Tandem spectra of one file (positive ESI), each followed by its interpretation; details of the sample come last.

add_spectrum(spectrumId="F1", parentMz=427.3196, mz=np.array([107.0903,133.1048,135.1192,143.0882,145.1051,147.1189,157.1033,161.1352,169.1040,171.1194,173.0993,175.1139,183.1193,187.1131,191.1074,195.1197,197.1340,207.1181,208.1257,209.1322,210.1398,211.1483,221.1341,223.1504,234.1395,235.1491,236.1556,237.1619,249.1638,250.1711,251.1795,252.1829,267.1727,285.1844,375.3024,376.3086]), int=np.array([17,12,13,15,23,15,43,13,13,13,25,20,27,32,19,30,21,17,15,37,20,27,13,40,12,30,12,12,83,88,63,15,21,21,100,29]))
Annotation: Tentative composition C28H43O3+. RT 7.9 min.

add_spectrum(spectrumId="F2", parentMz=726.5516, mz=np.array([95.0930,105.0730,107.0907,109.1065,119.0902,131.0892,135.1203,145.1049,147.1188,159.1182,173.1358,184.0771,191.1799,193.1961,231.2137,245.2275,246.2298,257.2269,258.2301,262.2513,272.2586,273.2210,274.2528,275.2392,276.2413,292.2630,293.2646,312.2498,322.2773,339.2870,528.4756,529.4768,530.4935,546.4882,547.4890,589.5511]), int=np.array([9,8,6,7,6,16,7,29,6,14,7,7,9,9,9,44,14,60,12,8,15,8,100,65,18,31,13,6,6,7,29,11,8,21,8,6]), ion=["","","","","","","","","C11H15+","C12H15+","","C12H10NO+","C14H23+","C14H25+","C17H27+","C18H29+","","C19H29+","","","C16H34NO2+","C19H29O+","C19H32N+","C19H31O+","","C19H34NO+","","","C20H36NO2+","","","","","","",""])
Annotation: Likely formula C41H75NO9 ([M+H]+, ion C41H76NO9+). Class: Sphingolipids. (p = 0.95). RT 8.0 min.

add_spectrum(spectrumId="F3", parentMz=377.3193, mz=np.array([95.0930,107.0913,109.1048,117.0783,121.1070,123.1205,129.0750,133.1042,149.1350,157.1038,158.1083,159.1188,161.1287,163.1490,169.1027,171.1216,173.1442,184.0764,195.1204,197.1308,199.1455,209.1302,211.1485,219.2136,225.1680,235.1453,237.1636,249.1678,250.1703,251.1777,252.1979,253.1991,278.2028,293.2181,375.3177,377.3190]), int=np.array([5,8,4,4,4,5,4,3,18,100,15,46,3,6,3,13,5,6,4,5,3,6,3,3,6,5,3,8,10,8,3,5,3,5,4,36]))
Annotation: Tentative composition C28H41+. A better scan would help confirm this. Much of the strong signal is not assigned to this ion. RT 8.1 min.

add_spectrum(spectrumId="F4", parentMz=748.5135, mz=np.array([95.0913,105.0754,135.1193,149.1350,159.1190,161.1352,177.1311,180.1419,184.0749,195.1415,220.1700,221.1720,238.1841,239.2349,261.2232,277.2163,282.2772,304.2626,313.2725,317.2463,318.1453,320.2565,335.2565,336.1558,374.1713,392.1836,491.3722,507.4003,508.4048,532.4344,573.4868,574.4908,575.4944,589.4821,605.5460,630.4092]), int=np.array([6,4,7,6,4,5,4,6,10,5,16,4,6,13,9,5,5,9,22,13,10,5,6,5,4,14,4,16,4,4,100,37,8,9,5,8]), ion=["","","","","C12H15+","","","","C5H15NO4P+","","C14H22NO+","","","","C18H29O+","C18H29O2+","","","","","","","","","","C17H31NO7P+","C30H51O5+","C31H56O3P+","","","","","","","",""])
Annotation: Likely formula C39H74NO10P ([M+H]+, ion C39H75NO10P+). (p = 0.79). RT 8.2 min.

add_spectrum(spectrumId="F5", parentMz=748.5131, mz=np.array([95.0912,107.0897,109.1068,121.1042,135.1201,147.1204,161.1359,179.1444,180.1395,184.0753,198.1496,220.1709,239.2373,261.2213,264.1377,277.2163,278.1169,304.2639,313.2734,314.2748,317.2477,318.1466,335.2593,352.1502,392.1846,467.3719,468.3714,507.4048,573.4871,574.4892,575.4885,589.4815,590.3763,590.4835,605.5484,606.5538]), int=np.array([6,4,4,4,4,4,7,4,24,10,4,6,11,9,5,10,9,6,24,7,15,5,6,20,5,9,5,5,100,37,10,12,4,4,5,4]), ion=["","","","","","","","","C11H18NO+","","C11H20NO2+","C14H22NO+","C16H31O+","C18H29O+","","C18H29O2+","","C20H34NO+","C19H37O3+","","C21H33O2+","C14H25NO5P+","C21H35O3+","","C17H31NO7P+","","C27H50NO5+","C31H55O5+","","","C33H67O7+ (loss of C6H8NO3P)","","","","",""])
Annotation: Likely formula C39H74NO10P ([M+H]+, ion C39H75NO10P+). (p = 0.78). RT 8.2 min.

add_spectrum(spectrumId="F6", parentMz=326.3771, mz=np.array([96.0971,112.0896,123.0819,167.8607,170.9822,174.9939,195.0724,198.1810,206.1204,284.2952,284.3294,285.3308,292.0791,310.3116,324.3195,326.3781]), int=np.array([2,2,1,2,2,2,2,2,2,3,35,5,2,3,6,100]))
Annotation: Tentative composition C22H48N+. A better scan would help confirm this. RT 8.3 min.

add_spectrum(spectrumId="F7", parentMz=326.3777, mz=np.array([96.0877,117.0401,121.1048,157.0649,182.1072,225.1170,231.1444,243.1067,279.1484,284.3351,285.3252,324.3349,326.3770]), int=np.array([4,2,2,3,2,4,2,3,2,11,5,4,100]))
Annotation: Tentative composition C22H48N+. RT 8.3 min.

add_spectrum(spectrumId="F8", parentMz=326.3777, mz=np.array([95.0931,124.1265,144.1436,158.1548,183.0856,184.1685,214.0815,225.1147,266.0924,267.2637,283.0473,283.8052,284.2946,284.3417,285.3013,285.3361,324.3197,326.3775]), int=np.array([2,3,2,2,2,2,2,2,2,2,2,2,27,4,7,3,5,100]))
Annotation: Tentative composition C22H48N+. A better scan would help confirm this. RT 8.3 min.

add_spectrum(spectrumId="F9", parentMz=284.2944, mz=np.array([95.0918,96.0936,97.1061,98.0673,98.1012,99.0987,110.1041,111.1022,111.1235,112.1166,114.1290,126.1273,132.1016,134.0946,140.1464,141.1373,168.1747,172.1664,182.1916,184.2047,190.1464,196.2021,200.1984,210.2151,224.2422,228.2258,238.2529,239.2552,252.2739,256.2630,266.2836,267.2853,268.2925,284.2944]), int=np.array([3,1,2,1,2,1,1,1,1,1,1,1,1,1,1,1,1,1,1,1,1,1,1,2,1,1,2,1,2,1,21,4,1,100]), ion=["","","","","","","","","","","","","","","","","C11H22N+ (loss of C7H16O)","","C12H24N+ (loss of C6H14O)","","","","","","","","C16H32N+ (loss of C2H6O)","","","","C18H36N+ (loss of H2O)","","","C18H38NO+ precursor"])
Annotation: Likely formula C18H37NO ([M+H]+, ion C18H38NO+). A better scan would help confirm this. (p = 0.80). RT 8.4 min.

add_spectrum(spectrumId="F10", parentMz=754.5830, mz=np.array([95.0906,109.1072,117.0727,119.0907,131.0905,133.1055,135.1205,145.1044,159.1191,163.1132,184.0751,191.1818,193.1952,231.2095,245.2274,246.2294,257.2262,258.2292,262.2539,273.2201,274.2527,275.2379,276.2416,290.2503,292.2619,293.2662,300.2895,364.3183,380.3136,556.5060,557.5109,558.5208,574.5178,575.5176,576.5148,736.5770]), int=np.array([6,7,6,10,12,6,7,23,19,6,25,13,15,7,44,10,60,14,6,9,100,76,20,7,30,8,19,7,8,25,13,9,21,9,6,7]), ion=["","","","","","","","","","C11H15O+","C9H12O4+•","C14H23+","C14H25+","","C18H29+","","C19H29+","","C18H32N+","","C19H32N+","C19H31O+","","C19H32NO+","","","C18H38NO2+","","","","C41H65+ (loss of C2H15NO9)","","","C41H67O+ (loss of C2H13NO8)","C40H66NO+ (loss of C3H14O8)","C43H78NO8+ (loss of H2O)"])
Annotation: Likely formula C43H79NO9 ([M+H]+, ion C43H80NO9+). Class: Sphingolipids. (p = 0.98). RT 8.5 min.

add_spectrum(spectrumId="F11", parentMz=754.5832, mz=np.array([95.0903,98.0665,105.0755,107.0896,109.1057,131.0885,133.1053,135.1203,145.1046,159.1192,184.0753,191.1819,193.1956,231.2113,245.2264,246.2297,247.2412,257.2261,258.2294,262.2555,273.2240,274.2528,275.2380,276.2403,290.2496,292.2614,293.2652,300.2880,364.3193,380.3141,556.5085,557.5094,558.5233,574.5209,575.5197,736.5746]), int=np.array([6,5,5,5,8,13,7,5,19,19,18,9,14,6,43,6,5,68,17,7,7,100,80,22,6,30,7,22,8,8,21,8,9,19,9,5]), ion=["","","","","","","","","","","C12H10NO+","C14H23+","C14H25+","C17H27+","C18H29+","","","C19H29+","","C18H32N+","C19H29O+","C19H32N+","C19H31O+","","C19H32NO+","","","","","","","","","C37H68NO3+ (loss of C6H12O6)","C41H67O+ (loss of C2H13NO8)","C43H78NO8+ (loss of H2O)"])
Annotation: Likely formula C43H79NO9 ([M+H]+, ion C43H80NO9+). Class: Sphingolipids. (p = 0.98). RT 8.5 min.

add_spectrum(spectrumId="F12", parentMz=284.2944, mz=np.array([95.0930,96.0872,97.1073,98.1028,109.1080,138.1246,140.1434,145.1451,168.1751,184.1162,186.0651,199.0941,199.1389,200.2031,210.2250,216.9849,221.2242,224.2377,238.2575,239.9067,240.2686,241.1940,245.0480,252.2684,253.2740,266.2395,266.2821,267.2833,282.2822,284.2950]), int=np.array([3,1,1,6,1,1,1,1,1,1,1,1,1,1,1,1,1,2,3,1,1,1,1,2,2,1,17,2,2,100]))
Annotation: The ion is C18H38NO+. RT 8.5 min.

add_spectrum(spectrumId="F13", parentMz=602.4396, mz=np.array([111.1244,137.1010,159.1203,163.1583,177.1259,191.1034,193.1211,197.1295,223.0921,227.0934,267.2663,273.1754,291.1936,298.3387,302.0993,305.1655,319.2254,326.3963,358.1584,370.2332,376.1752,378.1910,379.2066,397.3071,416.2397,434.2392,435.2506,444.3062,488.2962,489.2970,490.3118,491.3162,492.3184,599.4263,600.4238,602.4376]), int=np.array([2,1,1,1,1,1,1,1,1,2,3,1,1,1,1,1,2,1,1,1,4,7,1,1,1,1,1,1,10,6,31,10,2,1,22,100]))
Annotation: Tentative composition C34H61NNaO6+. A better scan would help confirm this. RT 8.8 min.

add_spectrum(spectrumId="F14", parentMz=550.5931, mz=np.array([95.0901,99.0880,109.1042,112.0863,145.1097,150.1051,161.1020,165.0902,184.0760,193.1257,267.2676,268.2698,268.2951,270.3166,277.2179,280.2979,282.2466,282.2764,282.3129,283.2542,284.3305,285.3376,296.2879,296.3306,297.3340,298.3138,298.3394,300.3288,338.3804,356.3889,357.3959,516.5601,534.5870,548.5651,548.6051,550.5923]), int=np.array([1,2,2,1,1,1,1,1,1,2,15,4,2,1,1,1,1,2,2,2,4,1,1,23,6,3,2,3,1,8,2,1,5,2,2,100]), ion=["","","","","","","","","","","C18H35O+","","","C18H40N+","","","","","","","C19H42N+","","","C20H42N+","","C19H40NO+","","C19H42NO+","C23H48N+","C23H50NO+ (loss of C14H26)","","","","","","C37H76NO+ precursor"])
Annotation: Tentative composition C37H76NO+. A better scan would help confirm this. (p = 0.81). RT 8.9 min.

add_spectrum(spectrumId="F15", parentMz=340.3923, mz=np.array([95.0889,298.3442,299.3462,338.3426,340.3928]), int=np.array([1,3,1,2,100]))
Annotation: Tentative composition C23H50N+. A better scan would help confirm this. RT 8.9 min.

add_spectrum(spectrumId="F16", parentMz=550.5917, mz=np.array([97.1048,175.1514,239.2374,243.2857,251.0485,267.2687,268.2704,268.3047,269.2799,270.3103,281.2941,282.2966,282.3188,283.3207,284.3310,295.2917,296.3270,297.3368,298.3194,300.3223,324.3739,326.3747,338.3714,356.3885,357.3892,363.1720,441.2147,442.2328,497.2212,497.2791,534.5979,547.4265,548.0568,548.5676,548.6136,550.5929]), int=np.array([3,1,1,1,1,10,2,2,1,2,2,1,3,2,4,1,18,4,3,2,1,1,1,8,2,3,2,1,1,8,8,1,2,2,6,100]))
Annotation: Tentative composition C37H76NO+. A better scan would help confirm this. RT 9.0 min.

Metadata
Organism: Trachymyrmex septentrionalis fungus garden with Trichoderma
Instrument: impact
Run details: treatment: Trichoderma sp. JKS1879; extract: dichloromethane-methanol 2:1; material: fungus garden
Project: Trachymyrmex septentrionalis fungus garden colonized with Trichoderma sp JKS1879 JKS1921 and JKS1884
Tags: Fungus garden, Trichoderma
MassIVE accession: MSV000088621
